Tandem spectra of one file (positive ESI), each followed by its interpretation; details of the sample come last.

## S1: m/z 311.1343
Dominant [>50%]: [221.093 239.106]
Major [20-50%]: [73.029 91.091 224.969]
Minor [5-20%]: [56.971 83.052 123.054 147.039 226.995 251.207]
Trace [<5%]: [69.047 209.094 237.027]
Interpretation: Reads as siloxane background ion. A better scan would help confirm this. Confidence 0.93. It comes off at 11.0 min.

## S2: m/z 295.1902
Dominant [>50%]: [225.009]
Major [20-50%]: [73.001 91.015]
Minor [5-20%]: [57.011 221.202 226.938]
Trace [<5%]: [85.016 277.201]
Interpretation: Reads as siloxane background ion. A better scan would help confirm this. Confidence 0.93. It comes off at 11.0 min.

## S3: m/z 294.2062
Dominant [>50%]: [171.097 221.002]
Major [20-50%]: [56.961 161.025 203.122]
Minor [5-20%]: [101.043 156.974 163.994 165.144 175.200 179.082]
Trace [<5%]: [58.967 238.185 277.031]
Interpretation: Ion formula probably C17H28NO3+. Some main peaks are unassigned, so the spectrum may be mixed. It comes off at 11.0 min.

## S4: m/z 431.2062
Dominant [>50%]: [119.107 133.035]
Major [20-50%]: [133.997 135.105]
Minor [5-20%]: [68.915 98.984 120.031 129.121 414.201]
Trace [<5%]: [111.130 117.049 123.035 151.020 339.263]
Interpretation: Ion formula C24H31O7+; adduct and structure open. A better scan would help confirm this. It comes off at 11.0 min.

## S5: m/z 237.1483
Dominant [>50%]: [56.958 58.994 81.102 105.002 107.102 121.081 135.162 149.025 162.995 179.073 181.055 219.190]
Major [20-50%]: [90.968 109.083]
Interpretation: Ion formula probably C14H21O3+. Some main peaks are unassigned, so the spectrum may be mixed. It comes off at 11.0 min.

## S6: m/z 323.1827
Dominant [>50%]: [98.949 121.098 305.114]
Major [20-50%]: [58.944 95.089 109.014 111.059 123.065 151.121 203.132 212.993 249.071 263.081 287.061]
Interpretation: Ion formula probably C16H28NaO5+. Another ion of the same compound would help confirm this. It comes off at 11.0 min.

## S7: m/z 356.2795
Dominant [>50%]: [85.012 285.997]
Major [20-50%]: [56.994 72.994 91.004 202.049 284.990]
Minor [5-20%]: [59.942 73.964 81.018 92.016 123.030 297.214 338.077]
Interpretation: Ion formula probably C20H38NO4+. Some main peaks are unassigned, so the spectrum may be mixed. It comes off at 11.0 min.

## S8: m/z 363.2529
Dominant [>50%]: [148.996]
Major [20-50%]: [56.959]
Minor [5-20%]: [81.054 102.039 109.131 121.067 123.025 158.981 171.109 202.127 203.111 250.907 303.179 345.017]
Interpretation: Ion formula probably C22H35O4+. Some main peaks are unassigned, so the spectrum may be mixed. It comes off at 11.0 min.

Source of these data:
Organism or sample type: Homo sapiens
Instrument: Orbitrap Eclipse
Material: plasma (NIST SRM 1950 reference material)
Method: MS/MS in quadrupole linear ion trap
Data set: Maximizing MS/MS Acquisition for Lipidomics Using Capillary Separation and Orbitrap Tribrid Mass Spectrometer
